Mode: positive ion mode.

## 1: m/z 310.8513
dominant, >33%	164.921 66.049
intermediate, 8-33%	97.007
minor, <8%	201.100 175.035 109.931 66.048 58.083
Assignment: Likely inorganic or metal-containing ion. This scan alone may not settle the call. RT 2086 s. Energy setting: 27.5.

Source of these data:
Species: Homo sapiens
Instrument: Thermo Q Exactive Orbitrap
Preparation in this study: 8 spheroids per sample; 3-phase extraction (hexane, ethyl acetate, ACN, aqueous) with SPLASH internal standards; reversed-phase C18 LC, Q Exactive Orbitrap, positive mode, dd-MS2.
Run details: time: day 0; strain: TERT-hWA; material: Adipocyte spheroids; method: ACN phase; reversed phase C18; positive mode; treatment: adipogenic differentiation cocktail; extract: ACN phase
Dataset: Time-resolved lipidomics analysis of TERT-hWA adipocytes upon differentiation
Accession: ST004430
